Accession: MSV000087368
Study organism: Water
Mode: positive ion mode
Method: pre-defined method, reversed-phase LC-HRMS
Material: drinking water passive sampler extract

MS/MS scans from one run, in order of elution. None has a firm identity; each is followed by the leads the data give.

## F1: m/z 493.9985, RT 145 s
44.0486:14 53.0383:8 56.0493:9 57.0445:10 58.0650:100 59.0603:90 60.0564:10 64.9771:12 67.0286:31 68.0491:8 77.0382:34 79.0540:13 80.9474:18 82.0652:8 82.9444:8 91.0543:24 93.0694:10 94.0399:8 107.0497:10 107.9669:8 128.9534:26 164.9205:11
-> Small ions: 107.0497 C7H7O+, 94.0399 C4H4N3+, 91.0543 C7H7+, 82.0652 C5H8N+, 79.0540 C6H7+, 77.0382 C6H5+, 68.0491 C4H6N+, 59.0603 C2H7N2+, 58.0650 C3H8N+, 57.0445 C2H5N2+, 56.0493 C3H6N+, 53.0383 C4H5+. Often a marker: 91.0543 (benzyl or tropylium); isomers are possible. Formula: undetermined. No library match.

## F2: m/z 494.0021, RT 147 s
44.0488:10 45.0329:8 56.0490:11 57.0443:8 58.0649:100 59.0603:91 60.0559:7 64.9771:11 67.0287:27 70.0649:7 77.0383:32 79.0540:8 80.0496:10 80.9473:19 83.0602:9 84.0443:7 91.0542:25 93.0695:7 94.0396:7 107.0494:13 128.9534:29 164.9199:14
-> Small ions: 107.0494 C7H7O+, 93.0695 C7H9+, 91.0542 C7H7+, 84.0443 C4H6NO+, 83.0602 C4H7N2+, 80.0496 C5H6N+, 79.0540 C6H7+, 77.0383 C6H5+, 70.0649 C4H8N+, 67.0287 C3H3N2+, 59.0603 C2H7N2+, 58.0649 C3H8N+. Often a marker: 91.0542 (benzyl or tropylium); isomers are possible. Formula: undetermined. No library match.

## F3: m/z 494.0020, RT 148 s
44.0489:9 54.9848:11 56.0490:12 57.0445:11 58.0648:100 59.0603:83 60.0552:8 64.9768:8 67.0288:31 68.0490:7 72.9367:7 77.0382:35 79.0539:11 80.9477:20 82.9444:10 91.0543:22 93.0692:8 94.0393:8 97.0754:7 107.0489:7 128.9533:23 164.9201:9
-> Small ions: 107.0489 C7H7O+, 91.0543 C7H7+, 79.0539 C6H7+, 67.0288 C3H3N2+, 59.0603 C2H7N2+, 58.0648 C3H8N+, 57.0445 C2H5N2+. Often a marker: 91.0543 (benzyl or tropylium); isomers are possible. Formula: undetermined. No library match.

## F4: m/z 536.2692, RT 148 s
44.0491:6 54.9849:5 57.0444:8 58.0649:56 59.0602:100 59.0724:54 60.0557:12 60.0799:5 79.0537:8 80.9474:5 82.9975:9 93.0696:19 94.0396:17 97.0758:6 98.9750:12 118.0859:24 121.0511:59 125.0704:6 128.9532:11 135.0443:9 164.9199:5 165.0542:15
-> Small ions: 118.0859 C5H12NO2+, 97.0758 C5H9N2+, 94.0396 C4H4N3+, 93.0696 C7H9+, 59.0602 C2H7N2+, 58.0649 C3H8N+, 57.0444 C2H5N2+, 44.0491 C2H6N+. Formula: undetermined. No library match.

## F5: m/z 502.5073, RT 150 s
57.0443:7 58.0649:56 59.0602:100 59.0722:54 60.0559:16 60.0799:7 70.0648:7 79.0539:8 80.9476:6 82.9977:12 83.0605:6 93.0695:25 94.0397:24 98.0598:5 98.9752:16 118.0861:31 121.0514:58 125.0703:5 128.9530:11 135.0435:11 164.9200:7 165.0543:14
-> Small ions: 118.0861 C5H12NO2+, 98.0598 C5H8NO+, 94.0397 C4H4N3+, 83.0605 C4H7N2+, 79.0539 C6H7+, 70.0648 C4H8N+, 59.0602 C2H7N2+, 58.0649 C3H8N+, 57.0443 C2H5N2+. Formula: undetermined. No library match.

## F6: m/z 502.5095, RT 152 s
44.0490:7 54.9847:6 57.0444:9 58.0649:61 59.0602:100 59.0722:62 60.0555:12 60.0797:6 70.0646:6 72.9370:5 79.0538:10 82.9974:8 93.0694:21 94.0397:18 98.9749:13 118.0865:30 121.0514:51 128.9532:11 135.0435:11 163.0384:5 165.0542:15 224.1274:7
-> Small ions: 118.0865 C5H12NO2+, 94.0397 C4H4N3+, 59.0602 C2H7N2+, 58.0649 C3H8N+, 57.0444 C2H5N2+. Formula: undetermined. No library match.

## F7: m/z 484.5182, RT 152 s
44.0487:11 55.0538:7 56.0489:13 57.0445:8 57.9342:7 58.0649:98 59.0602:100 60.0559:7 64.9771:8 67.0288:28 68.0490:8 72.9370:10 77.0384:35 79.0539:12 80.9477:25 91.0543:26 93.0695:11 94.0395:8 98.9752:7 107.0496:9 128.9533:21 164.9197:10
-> Small ions: 107.0496 C7H7O+, 93.0695 C7H9+, 91.0543 C7H7+, 79.0539 C6H7+, 77.0384 C6H5+, 67.0288 C3H3N2+, 59.0602 C2H7N2+, 58.0649 C3H8N+, 57.0445 C2H5N2+. Often a marker: 91.0543 (benzyl or tropylium); isomers are possible. Candidate ion formulas, none certain: C30H66N3O+, score 0.10. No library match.

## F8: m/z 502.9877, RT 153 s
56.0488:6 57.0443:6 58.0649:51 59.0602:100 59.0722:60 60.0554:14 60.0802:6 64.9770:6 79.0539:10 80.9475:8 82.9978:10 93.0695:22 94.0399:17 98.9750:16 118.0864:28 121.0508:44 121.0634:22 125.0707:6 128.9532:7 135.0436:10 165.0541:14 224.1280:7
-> Small ions: 125.0707 C6H9N2O+, 118.0864 C5H12NO2+, 94.0399 C4H4N3+, 79.0539 C6H7+, 59.0602 C2H7N2+, 58.0649 C3H8N+, 57.0443 C2H5N2+. Formula: undetermined. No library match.

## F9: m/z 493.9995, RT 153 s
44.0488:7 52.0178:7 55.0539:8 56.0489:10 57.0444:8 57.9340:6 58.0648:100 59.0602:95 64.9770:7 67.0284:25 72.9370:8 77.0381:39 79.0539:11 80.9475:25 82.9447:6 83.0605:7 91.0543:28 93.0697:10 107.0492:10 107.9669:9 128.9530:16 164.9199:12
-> Small ions: 107.0492 C7H7O+, 93.0697 C7H9+, 91.0543 C7H7+, 83.0605 C4H7N2+, 79.0539 C6H7+, 59.0602 C2H7N2+, 58.0648 C3H8N+, 57.0444 C2H5N2+, 55.0539 C4H7+, 52.0178 C3H2N+. Often a marker: 91.0543 (benzyl or tropylium); isomers are possible. Formula: undetermined. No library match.

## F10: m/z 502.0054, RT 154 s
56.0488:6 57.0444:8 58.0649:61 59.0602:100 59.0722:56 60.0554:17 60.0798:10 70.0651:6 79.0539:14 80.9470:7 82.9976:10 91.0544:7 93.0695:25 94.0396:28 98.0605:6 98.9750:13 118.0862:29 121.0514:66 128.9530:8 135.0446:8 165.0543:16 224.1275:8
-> Small ions: 118.0862 C5H12NO2+, 98.0605 C5H8NO+, 94.0396 C4H4N3+, 91.0544 C7H7+, 79.0539 C6H7+, 70.0651 C4H8N+, 59.0602 C2H7N2+, 58.0649 C3H8N+, 57.0444 C2H5N2+. Formula: undetermined. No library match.

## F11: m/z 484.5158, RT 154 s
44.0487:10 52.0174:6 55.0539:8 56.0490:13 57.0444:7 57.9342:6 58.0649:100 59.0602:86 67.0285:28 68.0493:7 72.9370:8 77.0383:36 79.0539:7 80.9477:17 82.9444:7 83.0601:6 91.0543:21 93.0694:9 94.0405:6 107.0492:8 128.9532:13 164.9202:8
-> Small ions: 107.0492 C7H7O+, 94.0405 C4H4N3+, 91.0543 C7H7+, 83.0601 C4H7N2+, 79.0539 C6H7+, 77.0383 C6H5+, 68.0493 C4H6N+, 59.0602 C2H7N2+, 58.0649 C3H8N+, 57.0444 C2H5N2+, 55.0539 C4H7+. Often a marker: 91.0543 (benzyl or tropylium); isomers are possible. Formula: undetermined. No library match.

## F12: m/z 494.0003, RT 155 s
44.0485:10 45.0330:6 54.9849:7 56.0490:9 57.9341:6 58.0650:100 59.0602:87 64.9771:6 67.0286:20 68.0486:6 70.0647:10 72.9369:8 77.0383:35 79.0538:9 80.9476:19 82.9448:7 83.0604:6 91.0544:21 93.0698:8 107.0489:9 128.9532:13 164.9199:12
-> Small ions: 107.0489 C7H7O+, 93.0698 C7H9+, 91.0544 C7H7+, 83.0604 C4H7N2+, 77.0383 C6H5+, 70.0647 C4H8N+, 59.0602 C2H7N2+, 58.0650 C3H8N+, 56.0490 C3H6N+. Often a marker: 91.0544 (benzyl or tropylium); isomers are possible. Formula: undetermined. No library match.

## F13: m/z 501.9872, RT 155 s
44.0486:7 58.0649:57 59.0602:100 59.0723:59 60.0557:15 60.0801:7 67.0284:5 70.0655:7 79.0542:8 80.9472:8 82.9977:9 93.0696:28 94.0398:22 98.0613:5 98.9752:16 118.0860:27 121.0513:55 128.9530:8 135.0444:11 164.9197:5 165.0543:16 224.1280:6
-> Small ions: 118.0860 C5H12NO2+, 94.0398 C4H4N3+, 93.0696 C7H9+, 79.0542 C6H7+, 70.0655 C4H8N+, 59.0602 C2H7N2+, 58.0649 C3H8N+. Formula: undetermined. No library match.

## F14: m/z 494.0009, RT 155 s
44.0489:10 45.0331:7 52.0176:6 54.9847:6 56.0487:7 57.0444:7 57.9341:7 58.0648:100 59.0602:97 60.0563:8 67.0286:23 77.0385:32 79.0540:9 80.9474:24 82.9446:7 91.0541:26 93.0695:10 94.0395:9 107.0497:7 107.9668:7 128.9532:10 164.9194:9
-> Small ions: 93.0695 C7H9+, 91.0541 C7H7+, 79.0540 C6H7+, 77.0385 C6H5+, 59.0602 C2H7N2+, 58.0648 C3H8N+, 57.0444 C2H5N2+, 45.0331 C2H5O+. Often a marker: 91.0541 (benzyl or tropylium); isomers are possible. Formula: undetermined. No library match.

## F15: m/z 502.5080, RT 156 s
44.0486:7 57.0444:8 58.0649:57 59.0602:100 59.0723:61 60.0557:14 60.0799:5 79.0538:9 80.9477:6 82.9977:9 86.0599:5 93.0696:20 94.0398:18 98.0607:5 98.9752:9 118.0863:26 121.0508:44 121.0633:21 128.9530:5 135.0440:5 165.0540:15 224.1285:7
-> Small ions: 118.0863 C5H12NO2+, 94.0398 C4H4N3+, 93.0696 C7H9+, 86.0599 C4H8NO+, 79.0538 C6H7+, 59.0602 C2H7N2+, 58.0649 C3H8N+, 57.0444 C2H5N2+. Formula: undetermined. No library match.

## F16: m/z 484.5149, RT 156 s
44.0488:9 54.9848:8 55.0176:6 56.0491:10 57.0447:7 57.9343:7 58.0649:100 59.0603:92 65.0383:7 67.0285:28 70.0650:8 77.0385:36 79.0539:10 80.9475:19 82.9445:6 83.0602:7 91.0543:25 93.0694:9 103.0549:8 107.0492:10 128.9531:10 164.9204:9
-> Small ions: 107.0492 C7H7O+, 91.0543 C7H7+, 83.0602 C4H7N2+, 79.0539 C6H7+, 77.0385 C6H5+, 70.0650 C4H8N+, 65.0383 C5H5+, 59.0603 C2H7N2+, 58.0649 C3H8N+, 57.0447 C2H5N2+, 56.0491 C3H6N+, 55.0176 C3H3O+. Often a marker: 91.0543 (benzyl or tropylium); isomers are possible. Formula: undetermined. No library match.

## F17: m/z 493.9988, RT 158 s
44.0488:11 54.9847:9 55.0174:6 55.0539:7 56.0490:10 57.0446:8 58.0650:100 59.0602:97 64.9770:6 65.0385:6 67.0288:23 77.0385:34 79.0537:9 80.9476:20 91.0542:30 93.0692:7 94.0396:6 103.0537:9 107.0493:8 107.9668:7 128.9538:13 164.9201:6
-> Small ions: 107.0493 C7H7O+, 94.0396 C4H4N3+, 91.0542 C7H7+, 77.0385 C6H5+, 67.0288 C3H3N2+, 65.0385 C5H5+, 59.0602 C2H7N2+, 58.0650 C3H8N+, 57.0446 C2H5N2+, 56.0490 C3H6N+, 55.0539 C4H7+. Often a marker: 91.0542 (benzyl or tropylium); isomers are possible. Formula: undetermined. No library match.

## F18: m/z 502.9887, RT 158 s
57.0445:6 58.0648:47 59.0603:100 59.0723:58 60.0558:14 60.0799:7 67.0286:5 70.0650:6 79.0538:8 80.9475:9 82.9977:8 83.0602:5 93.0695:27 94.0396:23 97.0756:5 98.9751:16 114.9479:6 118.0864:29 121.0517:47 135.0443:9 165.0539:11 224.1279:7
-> Small ions: 118.0864 C5H12NO2+, 94.0396 C4H4N3+, 93.0695 C7H9+, 79.0538 C6H7+, 70.0650 C4H8N+, 59.0603 C2H7N2+, 58.0648 C3H8N+, 57.0445 C2H5N2+. Formula: undetermined. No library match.

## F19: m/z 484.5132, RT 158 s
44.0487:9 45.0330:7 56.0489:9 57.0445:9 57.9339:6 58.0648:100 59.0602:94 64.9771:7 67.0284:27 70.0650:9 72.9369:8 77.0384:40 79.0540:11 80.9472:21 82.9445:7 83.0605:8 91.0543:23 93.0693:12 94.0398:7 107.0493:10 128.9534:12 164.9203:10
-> Small ions: 107.0493 C7H7O+, 94.0398 C4H4N3+, 91.0543 C7H7+, 83.0605 C4H7N2+, 79.0540 C6H7+, 77.0384 C6H5+, 70.0650 C4H8N+, 59.0602 C2H7N2+, 58.0648 C3H8N+, 57.0445 C2H5N2+. Often a marker: 91.0543 (benzyl or tropylium); isomers are possible. Formula: undetermined. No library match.

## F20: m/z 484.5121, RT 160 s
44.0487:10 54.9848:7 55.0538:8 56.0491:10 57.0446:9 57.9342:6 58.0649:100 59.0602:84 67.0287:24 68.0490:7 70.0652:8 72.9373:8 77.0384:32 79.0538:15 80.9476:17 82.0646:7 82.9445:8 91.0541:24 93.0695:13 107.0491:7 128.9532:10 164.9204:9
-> Small ions: 107.0491 C7H7O+, 91.0541 C7H7+, 77.0384 C6H5+, 70.0652 C4H8N+, 67.0287 C3H3N2+, 59.0602 C2H7N2+, 58.0649 C3H8N+, 57.0446 C2H5N2+, 56.0491 C3H6N+, 55.0538 C4H7+. Often a marker: 91.0541 (benzyl or tropylium); isomers are possible. Formula: undetermined. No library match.

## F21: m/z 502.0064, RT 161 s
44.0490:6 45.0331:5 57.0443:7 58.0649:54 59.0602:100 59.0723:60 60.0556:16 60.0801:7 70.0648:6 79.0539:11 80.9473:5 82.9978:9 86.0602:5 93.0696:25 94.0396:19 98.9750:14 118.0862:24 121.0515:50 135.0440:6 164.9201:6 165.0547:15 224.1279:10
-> Small ions: 118.0862 C5H12NO2+, 94.0396 C4H4N3+, 93.0696 C7H9+, 86.0602 C4H8NO+, 79.0539 C6H7+, 70.0648 C4H8N+, 59.0602 C2H7N2+, 58.0649 C3H8N+, 57.0443 C2H5N2+, 45.0331 C2H5O+. Formula: undetermined. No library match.

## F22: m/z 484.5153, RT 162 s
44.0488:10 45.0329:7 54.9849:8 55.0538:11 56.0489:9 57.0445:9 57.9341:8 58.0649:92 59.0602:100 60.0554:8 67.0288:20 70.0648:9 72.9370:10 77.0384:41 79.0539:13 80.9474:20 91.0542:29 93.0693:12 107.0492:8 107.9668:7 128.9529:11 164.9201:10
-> Small ions: 107.0492 C7H7O+, 91.0542 C7H7+, 79.0539 C6H7+, 77.0384 C6H5+, 70.0648 C4H8N+, 67.0288 C3H3N2+, 59.0602 C2H7N2+, 58.0649 C3H8N+, 57.0445 C2H5N2+, 55.0538 C4H7+. Often a marker: 91.0542 (benzyl or tropylium); isomers are possible. Formula: undetermined. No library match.
